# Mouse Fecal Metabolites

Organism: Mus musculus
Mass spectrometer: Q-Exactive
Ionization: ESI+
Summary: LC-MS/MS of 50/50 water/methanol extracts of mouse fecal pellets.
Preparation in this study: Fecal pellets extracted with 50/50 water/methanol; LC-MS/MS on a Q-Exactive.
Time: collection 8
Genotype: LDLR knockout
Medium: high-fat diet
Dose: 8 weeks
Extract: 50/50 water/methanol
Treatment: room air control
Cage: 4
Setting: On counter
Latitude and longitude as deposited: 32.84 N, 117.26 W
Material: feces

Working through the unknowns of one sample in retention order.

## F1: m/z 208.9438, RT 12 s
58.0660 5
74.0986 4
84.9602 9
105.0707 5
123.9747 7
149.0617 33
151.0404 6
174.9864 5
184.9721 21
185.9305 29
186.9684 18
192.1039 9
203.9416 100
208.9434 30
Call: Likely inorganic or metal-containing ion. Estimated probability 0.80.

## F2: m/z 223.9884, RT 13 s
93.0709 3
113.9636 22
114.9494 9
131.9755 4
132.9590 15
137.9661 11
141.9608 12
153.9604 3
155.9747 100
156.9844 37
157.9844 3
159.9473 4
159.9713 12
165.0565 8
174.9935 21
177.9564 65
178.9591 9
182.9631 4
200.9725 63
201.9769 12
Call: Likely inorganic or metal-containing ion. Estimated probability 0.80.

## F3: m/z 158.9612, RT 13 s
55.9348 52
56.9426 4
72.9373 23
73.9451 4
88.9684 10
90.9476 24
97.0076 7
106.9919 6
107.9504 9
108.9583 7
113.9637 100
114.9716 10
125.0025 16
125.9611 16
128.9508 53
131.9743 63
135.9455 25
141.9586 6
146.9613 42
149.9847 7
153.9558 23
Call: Likely inorganic or metal-containing ion. Estimated probability 0.80.

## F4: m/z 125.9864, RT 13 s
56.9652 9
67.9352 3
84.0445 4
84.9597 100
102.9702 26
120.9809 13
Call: Reads as calcium adduct ion (CaC3H4NO2+). Estimated probability 0.65.

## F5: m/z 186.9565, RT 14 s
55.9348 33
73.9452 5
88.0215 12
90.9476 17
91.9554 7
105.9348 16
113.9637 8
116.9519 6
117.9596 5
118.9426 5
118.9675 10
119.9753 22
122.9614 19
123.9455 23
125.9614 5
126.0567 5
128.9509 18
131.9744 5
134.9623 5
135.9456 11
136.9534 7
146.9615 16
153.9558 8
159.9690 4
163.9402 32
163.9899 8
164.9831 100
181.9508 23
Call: Likely inorganic or metal-containing ion. Estimated probability 0.80.

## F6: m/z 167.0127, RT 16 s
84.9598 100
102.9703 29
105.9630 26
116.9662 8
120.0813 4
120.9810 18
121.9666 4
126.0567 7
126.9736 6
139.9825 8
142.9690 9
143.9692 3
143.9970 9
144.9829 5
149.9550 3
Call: Likely inorganic or metal-containing ion. Estimated probability 0.80.

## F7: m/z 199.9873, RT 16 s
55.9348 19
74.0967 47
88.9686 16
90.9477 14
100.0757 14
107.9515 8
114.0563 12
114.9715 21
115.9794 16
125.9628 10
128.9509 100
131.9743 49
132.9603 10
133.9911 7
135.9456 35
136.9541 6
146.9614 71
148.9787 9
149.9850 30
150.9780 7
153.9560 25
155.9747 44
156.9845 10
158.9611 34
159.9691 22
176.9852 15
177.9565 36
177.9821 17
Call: Likely inorganic or metal-containing ion. Estimated probability 0.80.

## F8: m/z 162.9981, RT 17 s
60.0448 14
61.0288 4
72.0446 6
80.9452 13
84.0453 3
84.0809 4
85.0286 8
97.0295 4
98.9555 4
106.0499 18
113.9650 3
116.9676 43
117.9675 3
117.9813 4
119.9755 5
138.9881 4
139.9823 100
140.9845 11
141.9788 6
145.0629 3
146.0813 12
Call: Likely inorganic or metal-containing ion. Estimated probability 0.80.

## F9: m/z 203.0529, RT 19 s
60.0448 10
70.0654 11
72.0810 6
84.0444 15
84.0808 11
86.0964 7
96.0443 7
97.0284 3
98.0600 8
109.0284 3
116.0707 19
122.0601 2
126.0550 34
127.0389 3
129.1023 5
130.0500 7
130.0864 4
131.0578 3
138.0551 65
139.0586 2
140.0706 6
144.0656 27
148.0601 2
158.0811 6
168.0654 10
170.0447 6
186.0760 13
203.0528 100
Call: Fragments with one fitting formula: 130.0500 C5H8NO3+, 84.0444 C4H6NO+, 60.0448 C2H6NO+. No confident formula. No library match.

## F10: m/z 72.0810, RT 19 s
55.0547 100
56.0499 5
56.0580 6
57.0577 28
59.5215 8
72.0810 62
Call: Ion formula probably C4H10N+. May be an in-source fragment. Estimated probability 0.87.
Fragment ions: 55.0547 = C4H7+ loss of NH3; 56.0499 = C3H6N+ loss of CH4; 72.0810 = C4H10N+ precursor

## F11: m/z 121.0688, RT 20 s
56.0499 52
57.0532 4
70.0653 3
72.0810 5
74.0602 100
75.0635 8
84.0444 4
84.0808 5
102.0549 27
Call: C4H10NO3+; most likely C4H9NO3 as [M+H]+. No structure assigned. What was isolated is the M+1 isotope of that ion. Estimated probability 0.93.

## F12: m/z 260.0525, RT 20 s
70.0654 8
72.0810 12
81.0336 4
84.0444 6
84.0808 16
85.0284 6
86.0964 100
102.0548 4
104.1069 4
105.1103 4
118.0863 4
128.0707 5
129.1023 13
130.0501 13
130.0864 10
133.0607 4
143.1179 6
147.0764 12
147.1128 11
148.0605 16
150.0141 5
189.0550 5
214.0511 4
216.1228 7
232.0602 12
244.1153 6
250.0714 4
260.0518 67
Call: Ion formula probably C8H15KNO6+. This ion alone may not settle the call. Estimated probability 0.66.
Fragment ions: 70.0654 = C4H8N+; 72.0810 = C4H10N+; 81.0336 = C5H5O+; 84.0444 = C4H6NO+; 84.0808 = C5H10N+; 85.0284 = C4H5O2+; 86.0964 = C5H12N+; 104.1069 = C5H14NO+; 128.0707 = C6H10NO2+; 130.0501 = C5H8NO3+; 130.0864 = C6H12NO2+; 148.0605 = C5H10NO4+; 260.0518 = C8H15KNO6+ precursor

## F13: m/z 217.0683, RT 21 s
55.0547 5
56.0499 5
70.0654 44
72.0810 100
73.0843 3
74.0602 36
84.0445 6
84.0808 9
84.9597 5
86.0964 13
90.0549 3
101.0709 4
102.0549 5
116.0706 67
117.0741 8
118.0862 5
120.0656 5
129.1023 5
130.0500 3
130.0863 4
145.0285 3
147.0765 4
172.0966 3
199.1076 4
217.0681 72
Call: Fragments with one fitting formula: 84.0445 C4H6NO+, 74.0602 C3H8NO+, 70.0654 C4H8N+. No confident formula. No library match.

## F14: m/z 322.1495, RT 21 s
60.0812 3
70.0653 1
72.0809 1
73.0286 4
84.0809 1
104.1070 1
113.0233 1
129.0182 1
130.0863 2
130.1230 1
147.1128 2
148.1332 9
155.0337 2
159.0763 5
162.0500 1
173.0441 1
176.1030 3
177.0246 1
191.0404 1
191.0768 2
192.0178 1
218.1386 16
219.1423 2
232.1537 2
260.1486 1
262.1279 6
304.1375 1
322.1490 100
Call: Ion formula probably C13H24NO8+. Estimated probability 0.75.
Fragment ions: 60.0812 = C3H10N+; 70.0653 = C4H8N+; 72.0809 = C4H10N+; 73.0286 = C3H5O2+; 84.0809 = C5H10N+; 104.1070 = C5H14NO+; 113.0233 = C5H5O3+; 129.0182 = C5H5O4+; 130.0863 = C6H12NO2+; 130.1230 = C7H16NO+; 148.1332 = C7H18NO2+; 155.0337 = C7H7O4+; 173.0441 = C7H9O5+; 218.1386 = C10H20NO4+; 232.1537 = C11H22NO4+ loss of C2H2O4; 260.1486 = C12H22NO5+ loss of CH2O3; 262.1279 = C11H20NO6+ loss of C2H4O2; 304.1375 = C13H22NO7+ loss of H2O; 322.1490 = C13H24NO8+ precursor

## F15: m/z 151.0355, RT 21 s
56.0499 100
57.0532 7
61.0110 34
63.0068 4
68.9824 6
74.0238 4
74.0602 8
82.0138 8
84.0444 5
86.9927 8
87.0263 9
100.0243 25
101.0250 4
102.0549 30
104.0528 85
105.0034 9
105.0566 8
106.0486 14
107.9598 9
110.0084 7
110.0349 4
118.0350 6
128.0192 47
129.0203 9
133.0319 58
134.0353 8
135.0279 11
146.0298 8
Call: Fragments with one fitting formula: 84.0444 C4H6NO+. No confident formula. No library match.

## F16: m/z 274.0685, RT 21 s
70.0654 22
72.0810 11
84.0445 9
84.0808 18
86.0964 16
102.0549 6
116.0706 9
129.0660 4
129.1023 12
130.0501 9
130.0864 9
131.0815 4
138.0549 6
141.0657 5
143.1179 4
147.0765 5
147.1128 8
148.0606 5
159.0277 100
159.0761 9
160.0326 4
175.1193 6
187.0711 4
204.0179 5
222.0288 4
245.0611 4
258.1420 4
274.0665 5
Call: Ion formula probably C9H17KNO6+. This ion alone may not settle the call.

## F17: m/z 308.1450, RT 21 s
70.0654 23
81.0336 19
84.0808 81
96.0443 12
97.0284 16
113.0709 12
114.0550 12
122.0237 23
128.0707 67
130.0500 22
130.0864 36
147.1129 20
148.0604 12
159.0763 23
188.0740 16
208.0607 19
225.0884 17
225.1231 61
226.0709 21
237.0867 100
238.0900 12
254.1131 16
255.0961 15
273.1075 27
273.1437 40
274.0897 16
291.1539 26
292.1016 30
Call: Mass differences fit H2O + NH3 to 273.1075, 3 H2O to 254.1131. Fragments with one fitting formula: 159.0763 C6H11N2O3+, 147.1129 C6H15N2O2+, 130.0500 C5H8NO3+, 114.0550 C5H8NO2+, 113.0709 C5H9N2O+, 84.0808 C5H10N+, 70.0654 C4H8N+. No confident formula. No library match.

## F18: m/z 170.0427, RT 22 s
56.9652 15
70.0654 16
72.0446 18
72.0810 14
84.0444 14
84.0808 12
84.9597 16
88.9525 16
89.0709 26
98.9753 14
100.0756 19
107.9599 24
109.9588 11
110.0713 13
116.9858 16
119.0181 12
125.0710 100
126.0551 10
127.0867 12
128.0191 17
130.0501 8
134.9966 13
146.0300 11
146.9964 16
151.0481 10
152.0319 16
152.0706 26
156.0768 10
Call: Ion formula probably C5H9NNaO4+. A better scan would help confirm this. Much of the strong signal is not assigned to this ion.

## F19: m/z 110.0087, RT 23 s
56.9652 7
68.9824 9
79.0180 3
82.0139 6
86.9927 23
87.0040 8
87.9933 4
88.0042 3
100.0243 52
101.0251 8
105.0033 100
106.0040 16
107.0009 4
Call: Reads as magnesium adduct ion (MgC3H4NO2+). Estimated probability 0.96.
